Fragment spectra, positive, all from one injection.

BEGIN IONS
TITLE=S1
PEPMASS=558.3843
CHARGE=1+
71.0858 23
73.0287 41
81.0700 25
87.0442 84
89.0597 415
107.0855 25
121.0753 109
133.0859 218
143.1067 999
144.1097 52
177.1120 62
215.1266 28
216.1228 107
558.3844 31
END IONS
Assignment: C26H56NO11+; most likely C26H52O11 as [M+NH4]+. No structure assigned. This scan alone may not settle the call. tR 271 s.
Possible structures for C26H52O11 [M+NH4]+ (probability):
  O=C(CCCCCCCCCO)OCCOCCOCCOCCOCCOCCOCCOCCO (in silico) 12%
  other 88%

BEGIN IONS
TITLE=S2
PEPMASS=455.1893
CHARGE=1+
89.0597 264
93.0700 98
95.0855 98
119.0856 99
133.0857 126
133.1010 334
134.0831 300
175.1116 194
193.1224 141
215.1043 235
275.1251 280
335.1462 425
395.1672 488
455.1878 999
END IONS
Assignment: Mass differences fit C2H4O2 to 395.1672, C6H12O6 to 275.1251. Fragments: 395.1672 C18H28NaO8+, 335.1462 C16H24NaO6+. C20H32NaO10+; most likely C20H32O10 as [M+Na]+. No structure assigned. tR 272 s.
Possible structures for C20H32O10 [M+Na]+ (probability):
  5,6,7,8-tetraacetyloxydodecanoic acid, CCCCC(OC(C)=O)C(OC(C)=O)C(OC(C)=O)C(CCCC(=O)O)OC(C)=O 20%
  other 80%

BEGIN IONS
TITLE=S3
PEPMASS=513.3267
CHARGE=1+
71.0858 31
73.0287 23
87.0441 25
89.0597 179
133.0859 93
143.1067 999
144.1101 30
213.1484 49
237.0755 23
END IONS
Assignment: [M+H]+ of C24H48O11; best candidate, uncertain: CCCCCC(=O)OCCOCCOCCOCCOCCOCCOCCOCCOCCO. tR 272 s.
Possible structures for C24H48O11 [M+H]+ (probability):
  CCCCCC(=O)OCCOCCOCCOCCOCCOCCOCCOCCOCCO 57%
  other 43%

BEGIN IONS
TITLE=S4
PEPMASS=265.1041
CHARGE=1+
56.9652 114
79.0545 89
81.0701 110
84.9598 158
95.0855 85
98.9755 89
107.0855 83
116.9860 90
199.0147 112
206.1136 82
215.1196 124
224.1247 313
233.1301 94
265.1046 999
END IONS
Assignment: The ion is C12H18NaO5+. This scan alone may not settle the call. tR 273 s.

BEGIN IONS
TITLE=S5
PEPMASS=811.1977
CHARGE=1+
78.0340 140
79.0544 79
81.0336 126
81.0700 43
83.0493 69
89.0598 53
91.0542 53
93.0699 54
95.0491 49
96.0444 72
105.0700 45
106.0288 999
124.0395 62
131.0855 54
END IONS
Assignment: Tentative composition C42H31N6O12+. tR 276 s.

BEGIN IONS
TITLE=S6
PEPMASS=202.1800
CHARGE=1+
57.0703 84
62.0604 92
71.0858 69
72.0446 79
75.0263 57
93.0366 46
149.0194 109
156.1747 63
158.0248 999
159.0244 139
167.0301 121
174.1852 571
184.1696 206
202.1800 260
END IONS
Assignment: Mass differences fit H2O to 184.1696, CO to 174.1852. C11H24NO2+; most likely C11H23NO2 as [M+H]+. No structure assigned. Much of the strong signal is not assigned to this ion. tR 276 s.

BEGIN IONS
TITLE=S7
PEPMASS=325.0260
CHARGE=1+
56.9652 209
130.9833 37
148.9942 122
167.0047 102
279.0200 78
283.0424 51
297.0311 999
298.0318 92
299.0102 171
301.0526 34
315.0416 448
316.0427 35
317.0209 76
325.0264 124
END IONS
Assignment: Likely calcium adduct ion: CaC9H17O8S+. tR 278 s.

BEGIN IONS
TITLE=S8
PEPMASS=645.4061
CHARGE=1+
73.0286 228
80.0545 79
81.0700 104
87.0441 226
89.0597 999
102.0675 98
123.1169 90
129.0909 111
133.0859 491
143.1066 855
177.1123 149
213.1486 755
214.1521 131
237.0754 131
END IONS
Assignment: Tentative composition C30H61O14+. tR 280 s.

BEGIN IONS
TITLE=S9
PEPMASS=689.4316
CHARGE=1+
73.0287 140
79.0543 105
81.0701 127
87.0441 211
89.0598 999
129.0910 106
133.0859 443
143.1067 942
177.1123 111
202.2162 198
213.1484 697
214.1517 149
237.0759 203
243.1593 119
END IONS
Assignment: Tentative composition C32H65O15+. This spectrum alone may not be enough to confirm it. tR 281 s.
Possible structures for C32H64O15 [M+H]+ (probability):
  C=CCOCCOCCOCCOCCOCCOCCOCCOCCOCCOCCOCCOCCOCCOCCOC 24%
  other 76%

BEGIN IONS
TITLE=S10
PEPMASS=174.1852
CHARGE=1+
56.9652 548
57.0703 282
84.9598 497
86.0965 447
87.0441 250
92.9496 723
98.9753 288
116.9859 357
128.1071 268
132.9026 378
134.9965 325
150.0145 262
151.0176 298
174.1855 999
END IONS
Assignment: The ion is C10H24NO+. Possibly formed in the source. Much of the strong signal is not assigned to this ion. tR 281 s.

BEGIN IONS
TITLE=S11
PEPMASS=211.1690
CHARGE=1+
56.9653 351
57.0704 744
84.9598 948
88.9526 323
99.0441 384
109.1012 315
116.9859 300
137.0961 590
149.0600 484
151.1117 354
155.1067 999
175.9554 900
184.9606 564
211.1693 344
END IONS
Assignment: Mass differences fit C4H8 to 155.1067. C13H23O2+; most likely C13H22O2 as [M+H]+. No structure assigned. tR 285 s.

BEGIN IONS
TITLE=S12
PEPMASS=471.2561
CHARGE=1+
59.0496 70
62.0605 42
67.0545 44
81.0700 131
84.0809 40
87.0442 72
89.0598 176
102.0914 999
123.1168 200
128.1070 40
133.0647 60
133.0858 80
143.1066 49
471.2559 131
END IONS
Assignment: Tentative composition C22H40NaO9+. Another ion of the same compound would help confirm this. Much of the strong signal is not assigned to this ion. tR 289 s.

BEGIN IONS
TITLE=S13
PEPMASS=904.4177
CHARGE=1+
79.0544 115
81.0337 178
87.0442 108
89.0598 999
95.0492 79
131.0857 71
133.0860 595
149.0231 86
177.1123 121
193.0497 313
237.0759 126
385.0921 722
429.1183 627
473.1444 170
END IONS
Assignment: Assigned ions: 429.1183 C22H21O9+, 385.0921 C20H17O8+, 193.0497 C10H9O4+, 89.0598 C4H9O2+. Tentative composition C42H66NO20+. tR 290 s.

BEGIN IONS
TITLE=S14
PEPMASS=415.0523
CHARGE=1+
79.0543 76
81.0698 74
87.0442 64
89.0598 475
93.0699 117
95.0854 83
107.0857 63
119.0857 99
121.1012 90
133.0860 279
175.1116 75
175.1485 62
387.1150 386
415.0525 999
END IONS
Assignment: Low-mass fragments fit 121.1012 C9H13+, 119.0857 C9H11+, 95.0854 C7H11+, 93.0699 C7H9+, 89.0598 C4H9O2+, 87.0442 C4H7O2+, 81.0698 C6H9+, 79.0543 C6H7+. tR 292 s.

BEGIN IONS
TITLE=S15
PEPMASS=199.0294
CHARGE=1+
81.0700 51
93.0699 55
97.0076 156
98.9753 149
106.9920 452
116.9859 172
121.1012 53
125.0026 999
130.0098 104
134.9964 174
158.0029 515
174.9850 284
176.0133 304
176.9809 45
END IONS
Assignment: Unknown. tR 294 s.

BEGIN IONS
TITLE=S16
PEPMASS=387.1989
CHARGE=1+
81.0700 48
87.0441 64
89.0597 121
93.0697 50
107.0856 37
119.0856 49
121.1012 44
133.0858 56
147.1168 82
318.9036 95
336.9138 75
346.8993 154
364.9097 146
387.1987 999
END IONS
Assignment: Tentative composition C17H32NaO8+. Another ion of the same compound would help confirm this. tR 294 s.

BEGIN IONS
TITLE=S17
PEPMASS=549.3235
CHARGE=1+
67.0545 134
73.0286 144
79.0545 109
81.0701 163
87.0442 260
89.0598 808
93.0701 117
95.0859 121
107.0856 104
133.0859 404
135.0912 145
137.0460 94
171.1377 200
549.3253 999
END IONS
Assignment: Low-mass fragments fit 135.0912 C8H11N2+, 95.0859 C7H11+, 93.0701 C7H9+, 89.0598 C4H9O2+, 87.0442 C4H7O2+, 81.0701 C6H9+, 73.0286 C3H5O2+, 67.0545 C5H7+. Tentative formulas, best first: C23H45N6O9+ (score 0.34, explains 96%). tR 295 s.

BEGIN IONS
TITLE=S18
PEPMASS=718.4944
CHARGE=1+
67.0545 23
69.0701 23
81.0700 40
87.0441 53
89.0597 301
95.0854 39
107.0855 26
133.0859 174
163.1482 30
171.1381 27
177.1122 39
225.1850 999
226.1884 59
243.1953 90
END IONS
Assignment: Tentative composition C34H72NO14+. tR 301 s.

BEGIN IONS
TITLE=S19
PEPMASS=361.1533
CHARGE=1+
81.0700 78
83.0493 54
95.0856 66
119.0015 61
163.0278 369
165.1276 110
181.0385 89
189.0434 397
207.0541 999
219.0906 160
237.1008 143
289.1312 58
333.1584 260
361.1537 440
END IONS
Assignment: Mass differences fit CO to 333.1584. Low-mass fragments fit 165.1276 C11H17O+, 95.0856 C7H11+, 83.0493 C5H7O+, 81.0700 C6H9+. Tentative formulas, best first: C14H25N4O5S+ (score 0.12, explains 90%). tR 304 s.

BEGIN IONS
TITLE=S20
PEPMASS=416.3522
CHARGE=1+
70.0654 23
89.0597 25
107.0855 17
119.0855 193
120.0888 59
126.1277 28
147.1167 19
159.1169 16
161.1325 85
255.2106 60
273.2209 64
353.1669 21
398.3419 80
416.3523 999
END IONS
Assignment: Mass differences fit H2O to 398.3419. [M+H]+ of C27H45NO2; probably Tomatidine, CC1CCC2(NC1)OC1CC3C4CCC5CC(O)CCC5(C)C4CCC3(C)C1C2C or a near isomer. Likely class: Steroids and steroid derivatives. tR 318 s.
Possible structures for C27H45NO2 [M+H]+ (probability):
  Tomatidine, CC1CCC2(NC1)OC1CC3C4CCC5CC(O)CCC5(C)C4CCC3(C)C1C2C 49%
  CC1=C(CCC(C)CN)OC2CC3C4CCC5CC(O)CCC5(C)C4CCC3(C)C12 6%
  other 45%

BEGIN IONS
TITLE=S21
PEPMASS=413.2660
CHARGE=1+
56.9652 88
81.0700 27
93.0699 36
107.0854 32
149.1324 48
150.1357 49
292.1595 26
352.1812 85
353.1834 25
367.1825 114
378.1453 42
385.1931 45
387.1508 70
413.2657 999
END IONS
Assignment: Fragment formulas: 149.1324 C11H17+, 93.0699 C7H9+. Tentative composition C24H38NaO4+. tR 325 s.

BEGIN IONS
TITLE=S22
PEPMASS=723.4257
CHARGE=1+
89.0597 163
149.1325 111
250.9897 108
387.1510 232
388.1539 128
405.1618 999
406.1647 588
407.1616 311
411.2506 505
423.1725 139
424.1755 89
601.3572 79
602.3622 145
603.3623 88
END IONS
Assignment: Low-mass fragments fit 149.1325 C11H17+, 89.0597 C4H9O2+. tR 331 s.

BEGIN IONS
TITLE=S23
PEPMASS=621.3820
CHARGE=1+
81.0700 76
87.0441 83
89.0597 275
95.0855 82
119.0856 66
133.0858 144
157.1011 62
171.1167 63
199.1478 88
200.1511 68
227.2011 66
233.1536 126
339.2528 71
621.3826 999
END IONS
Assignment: C29H58NaO12+; most likely C29H58O12 as [M+Na]+. No structure assigned. Another ion of the same compound would help confirm this. tR 337 s.

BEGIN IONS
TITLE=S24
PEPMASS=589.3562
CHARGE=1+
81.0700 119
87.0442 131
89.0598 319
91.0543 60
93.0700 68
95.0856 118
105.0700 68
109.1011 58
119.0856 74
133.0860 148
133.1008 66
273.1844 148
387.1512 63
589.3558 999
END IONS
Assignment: C28H54NaO11+; most likely C28H54O11 as [M+Na]+. No structure assigned. Another ion of the same compound would help confirm this. tR 339 s.

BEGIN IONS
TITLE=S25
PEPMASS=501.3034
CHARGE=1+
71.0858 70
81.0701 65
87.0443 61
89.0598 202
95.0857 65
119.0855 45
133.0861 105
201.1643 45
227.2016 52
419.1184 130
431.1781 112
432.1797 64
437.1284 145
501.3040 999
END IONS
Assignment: Low-mass fragments fit 119.0855 C9H11+, 95.0857 C7H11+, 89.0598 C4H9O2+, 87.0443 C4H7O2+, 81.0701 C6H9+, 71.0858 C5H11+. tR 340 s.

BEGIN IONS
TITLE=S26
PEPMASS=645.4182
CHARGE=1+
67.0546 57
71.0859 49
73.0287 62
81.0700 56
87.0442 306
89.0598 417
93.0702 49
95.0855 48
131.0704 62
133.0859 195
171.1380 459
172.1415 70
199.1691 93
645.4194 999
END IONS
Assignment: Low-mass fragments fit 171.1380 C10H19O2+, 131.0704 C6H11O3+, 89.0598 C4H9O2+, 87.0442 C4H7O2+, 81.0700 C6H9+, 73.0287 C3H5O2+, 71.0859 C5H11+, 67.0546 C5H7+. tR 341 s.

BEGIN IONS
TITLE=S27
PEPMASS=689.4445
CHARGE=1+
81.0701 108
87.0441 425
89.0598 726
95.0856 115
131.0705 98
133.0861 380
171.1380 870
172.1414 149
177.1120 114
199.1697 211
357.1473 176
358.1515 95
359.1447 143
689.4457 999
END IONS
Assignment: Low-mass fragments fit 171.1380 C10H19O2+, 131.0705 C6H11O3+, 95.0856 C7H11+, 89.0598 C4H9O2+, 87.0441 C4H7O2+, 81.0701 C6H9+. tR 342 s.

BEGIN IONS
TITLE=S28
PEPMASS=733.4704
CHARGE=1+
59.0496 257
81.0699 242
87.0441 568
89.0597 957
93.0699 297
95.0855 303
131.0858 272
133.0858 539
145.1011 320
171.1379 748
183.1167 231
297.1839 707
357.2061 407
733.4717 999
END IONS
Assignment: Low-mass fragments fit 171.1379 C10H19O2+, 145.1011 C11H13+, 131.0858 C10H11+, 95.0855 C7H11+, 93.0699 C7H9+, 89.0597 C4H9O2+, 87.0441 C4H7O2+, 59.0496 C3H7O+. Tentative formulas, best first: C38H69O13+ (score 0.15, explains 100%). tR 342 s.

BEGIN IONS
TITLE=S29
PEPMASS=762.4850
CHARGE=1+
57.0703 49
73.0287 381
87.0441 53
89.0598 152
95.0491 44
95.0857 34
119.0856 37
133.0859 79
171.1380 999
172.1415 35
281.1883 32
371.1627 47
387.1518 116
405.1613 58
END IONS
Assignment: Assigned ions: 405.1613 C14H29O13+, 171.1380 C10H19O2+, 89.0598 C4H9O2+, 87.0441 C4H7O2+, 73.0287 C3H5O2+, 57.0703 C4H9+. Tentative composition C35H72NO16+. tR 344 s.

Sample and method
Species: Homo sapiens
Acquired on: Q Exactive
Study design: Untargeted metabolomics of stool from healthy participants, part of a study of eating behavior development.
Sample metadata: material: stool; clinical group: healthy; extract: ethanol-water (9:1); method: C18 RP-UHPLC, Q Exactive, positive mode
Dataset: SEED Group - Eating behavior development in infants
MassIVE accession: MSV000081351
